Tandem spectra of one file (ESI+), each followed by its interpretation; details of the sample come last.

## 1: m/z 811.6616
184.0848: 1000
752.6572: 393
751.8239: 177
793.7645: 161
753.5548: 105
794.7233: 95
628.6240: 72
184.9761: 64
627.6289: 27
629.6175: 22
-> C47H92N2O6P+; most likely C47H91N2O6P as [M+H]+. No structure assigned. This scan alone may not settle the call. Confidence 0.71. tR 22.2 min.

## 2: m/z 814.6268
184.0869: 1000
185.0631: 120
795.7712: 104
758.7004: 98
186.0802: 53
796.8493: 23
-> Tentative composition C46H89NO8P+. This scan alone may not settle the call. Confidence 0.72. tR 22.3 min.

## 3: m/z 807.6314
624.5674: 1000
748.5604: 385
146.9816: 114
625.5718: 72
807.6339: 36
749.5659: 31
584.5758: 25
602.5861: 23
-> Neutral losses: C3H9N to 748.5604. Tentatively the lipid SM 40:2;O2 (C45H89N2O6P, [M+Na]+). Confidence 0.51. tR 22.3 min.

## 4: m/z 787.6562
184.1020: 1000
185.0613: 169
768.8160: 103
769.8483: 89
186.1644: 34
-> Tentative composition C45H90N2O6P+. What was isolated is the M+2 isotope of that ion. tR 22.4 min.

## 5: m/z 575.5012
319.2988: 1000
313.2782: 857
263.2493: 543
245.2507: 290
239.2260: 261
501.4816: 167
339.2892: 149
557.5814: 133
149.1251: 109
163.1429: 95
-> Tentative composition C37H67O4+. tR 22.5 min.

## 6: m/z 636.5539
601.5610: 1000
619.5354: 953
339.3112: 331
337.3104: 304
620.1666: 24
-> Ion formula C39H74NO5+; adduct and structure open. This scan alone may not settle the call. tR 22.5 min.

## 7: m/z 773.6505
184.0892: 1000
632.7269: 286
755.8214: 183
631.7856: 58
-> Ion formula C44H90N2O6P+; adduct and structure open. This scan alone may not settle the call. tR 22.5 min.

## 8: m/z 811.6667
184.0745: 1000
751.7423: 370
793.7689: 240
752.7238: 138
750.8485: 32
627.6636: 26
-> Probably SM 42:3;O2, C47H91N2O6P, as [M+H]+. This scan alone may not settle the call. Confidence 0.78. tR 22.5 min.

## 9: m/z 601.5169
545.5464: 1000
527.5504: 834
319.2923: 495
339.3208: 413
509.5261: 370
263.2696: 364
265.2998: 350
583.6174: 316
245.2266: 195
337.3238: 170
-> Tentative composition C39H69O4+. Much of the strong signal is not assigned to this ion. tR 22.5 min.

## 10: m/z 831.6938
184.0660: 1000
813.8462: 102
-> Tentative composition C47H96N2O7P+. This scan alone may not settle the call. tR 22.6 min.

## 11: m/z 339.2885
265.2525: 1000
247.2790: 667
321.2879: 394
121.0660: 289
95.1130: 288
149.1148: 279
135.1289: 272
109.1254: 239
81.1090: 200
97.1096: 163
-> Ion formula C21H39O3+; adduct and structure open. Much of the strong signal is not assigned to this ion. tR 22.6 min.

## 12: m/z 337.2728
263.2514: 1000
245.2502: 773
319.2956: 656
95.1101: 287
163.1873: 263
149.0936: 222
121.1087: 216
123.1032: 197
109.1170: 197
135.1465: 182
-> Tentative composition C21H37O3+. This scan alone may not settle the call. Much of the strong signal is not assigned to this ion. tR 22.6 min.

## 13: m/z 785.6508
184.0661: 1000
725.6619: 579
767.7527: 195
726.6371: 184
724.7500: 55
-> Ion formula C45H90N2O6P+; adduct and structure open. tR 22.6 min.

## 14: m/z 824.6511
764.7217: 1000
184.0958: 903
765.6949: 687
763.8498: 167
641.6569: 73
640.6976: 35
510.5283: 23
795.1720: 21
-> Tentative composition C48H91NO7P+. This scan alone may not settle the call. Much of the strong signal is not assigned to this ion. tR 22.7 min.

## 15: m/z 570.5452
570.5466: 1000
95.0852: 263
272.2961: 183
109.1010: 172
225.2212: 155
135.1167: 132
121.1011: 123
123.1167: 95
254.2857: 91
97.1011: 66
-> Tentative composition C35H72NO4+. This scan alone may not settle the call. Confidence 0.75. tR 22.7 min.

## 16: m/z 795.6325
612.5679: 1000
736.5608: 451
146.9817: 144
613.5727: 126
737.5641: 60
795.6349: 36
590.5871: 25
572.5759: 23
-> Neutral losses: C3H9N to 736.5608. C44H89N2NaO6P+; most likely C44H89N2O6P as [M+Na]+. No structure assigned. Likely class: Sphingolipids. Confidence 0.78. tR 22.7 min.

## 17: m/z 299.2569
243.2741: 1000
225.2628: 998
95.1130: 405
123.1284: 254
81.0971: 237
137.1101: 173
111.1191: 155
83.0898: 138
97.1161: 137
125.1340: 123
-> Tentative composition C18H35O3+. This scan alone may not settle the call. Much of the strong signal is not assigned to this ion. tR 22.8 min.

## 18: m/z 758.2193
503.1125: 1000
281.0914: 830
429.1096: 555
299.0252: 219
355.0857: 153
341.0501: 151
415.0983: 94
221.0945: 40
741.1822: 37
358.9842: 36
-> Likely siloxane background ion. This scan alone may not settle the call. Confidence 0.93. tR 22.8 min.

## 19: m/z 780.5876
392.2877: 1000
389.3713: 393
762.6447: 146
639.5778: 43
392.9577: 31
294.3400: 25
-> Tentative composition C45H83NO7P+. This scan alone may not settle the call. tR 22.8 min.

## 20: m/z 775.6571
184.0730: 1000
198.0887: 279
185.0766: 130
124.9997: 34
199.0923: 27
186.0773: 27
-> Tentatively the lipid SM 39:1;O2 (C44H89N2O6P, [M+H]+). What was isolated is the M+2 isotope of that ion. Confidence 0.62. tR 22.9 min.

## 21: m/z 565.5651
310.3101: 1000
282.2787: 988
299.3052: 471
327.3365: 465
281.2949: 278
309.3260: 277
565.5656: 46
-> [M+H]+ of C36H72N2O2; probably N-[2-(hexadecanoylamino)ethyl]octadecanamide, CCCCCCCCCCCCCCCCCC(=O)NCCNC(=O)CCCCCCCCCCCCCCC or a near isomer. Likely class: Fatty Acyls. Confidence 0.73. tR 22.9 min.
Chance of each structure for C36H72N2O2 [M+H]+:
- N-[2-(hexadecanoylamino)ethyl]octadecanamide, CCCCCCCCCCCCCCCCCC(=O)NCCNC(=O)CCCCCCCCCCCCCCC (73%)
- none of these (27%)

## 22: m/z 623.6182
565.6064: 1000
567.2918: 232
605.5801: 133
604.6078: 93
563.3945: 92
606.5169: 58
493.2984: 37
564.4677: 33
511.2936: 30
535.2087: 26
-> Likely inorganic or metal-containing ion. This scan alone may not settle the call. Confidence 0.78. tR 22.9 min.

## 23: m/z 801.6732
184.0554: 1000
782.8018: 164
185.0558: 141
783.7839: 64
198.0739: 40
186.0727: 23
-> Tentative composition C46H92N2O6P+. What was isolated is the M+2 isotope of that ion. tR 23.0 min.

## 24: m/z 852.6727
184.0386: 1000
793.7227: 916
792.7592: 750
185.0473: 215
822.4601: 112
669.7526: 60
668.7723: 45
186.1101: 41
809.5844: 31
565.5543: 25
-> Tentative composition C50H93NO7P+. What was isolated is the M+2 isotope of that ion. tR 23.0 min.

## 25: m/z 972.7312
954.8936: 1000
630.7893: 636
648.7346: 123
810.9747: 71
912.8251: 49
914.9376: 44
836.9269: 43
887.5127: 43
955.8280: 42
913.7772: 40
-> Tentative composition C54H102NO13+. This scan alone may not settle the call. tR 23.0 min.

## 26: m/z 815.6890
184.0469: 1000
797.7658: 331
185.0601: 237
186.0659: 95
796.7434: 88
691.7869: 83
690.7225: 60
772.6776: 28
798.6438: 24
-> Tentative composition C47H94N2O6P+. What was isolated is the M+2 isotope of that ion. tR 23.0 min.

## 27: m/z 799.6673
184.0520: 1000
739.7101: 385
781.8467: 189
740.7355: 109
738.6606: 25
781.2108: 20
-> Probably SM 41:2;O2, C46H91N2O6P, as [M+H]+. This scan alone may not settle the call. Confidence 0.80. tR 23.1 min.

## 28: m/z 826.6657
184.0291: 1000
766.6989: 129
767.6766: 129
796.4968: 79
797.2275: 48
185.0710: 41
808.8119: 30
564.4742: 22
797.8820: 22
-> Tentative composition C48H93NO7P+. This scan alone may not settle the call. tR 23.1 min.

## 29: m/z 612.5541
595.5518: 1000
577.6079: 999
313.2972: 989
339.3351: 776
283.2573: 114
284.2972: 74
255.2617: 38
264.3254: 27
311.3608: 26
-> Tentative composition C37H74NO5+. Likely class: Glycerolipids. This scan alone may not settle the call. Confidence 0.84. tR 23.4 min.

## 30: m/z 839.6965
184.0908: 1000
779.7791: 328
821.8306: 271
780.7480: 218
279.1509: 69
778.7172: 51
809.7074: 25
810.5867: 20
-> Ion formula C49H96N2O6P+; adduct and structure open. This scan alone may not settle the call. Much of the strong signal is not assigned to this ion. tR 23.4 min.

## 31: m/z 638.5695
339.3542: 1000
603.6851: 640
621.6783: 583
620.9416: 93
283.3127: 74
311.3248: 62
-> Ion formula C39H76NO5+; adduct and structure open. This scan alone may not settle the call. Much of the strong signal is not assigned to this ion. tR 23.4 min.

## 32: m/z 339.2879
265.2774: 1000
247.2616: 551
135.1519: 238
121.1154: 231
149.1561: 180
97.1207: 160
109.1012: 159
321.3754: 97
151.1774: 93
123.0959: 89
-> Ion formula C21H39O3+; adduct and structure open. This scan alone may not settle the call. Much of the strong signal is not assigned to this ion. tR 23.4 min.

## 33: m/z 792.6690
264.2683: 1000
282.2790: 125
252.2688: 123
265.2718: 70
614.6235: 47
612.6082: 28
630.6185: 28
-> Probably HexCer 42:2;O2, C48H91NO8, as [M+H-H2O]+. Confidence 0.82. tR 23.5 min.

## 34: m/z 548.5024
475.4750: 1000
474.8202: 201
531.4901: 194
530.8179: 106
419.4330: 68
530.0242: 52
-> Ion formula C35H66NO3+; adduct and structure open. Likely class: Fatty Acyls. This scan alone may not settle the call. Confidence 0.97. tR 23.5 min.

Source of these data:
Instrument: LTQ Velos ETD
Sample: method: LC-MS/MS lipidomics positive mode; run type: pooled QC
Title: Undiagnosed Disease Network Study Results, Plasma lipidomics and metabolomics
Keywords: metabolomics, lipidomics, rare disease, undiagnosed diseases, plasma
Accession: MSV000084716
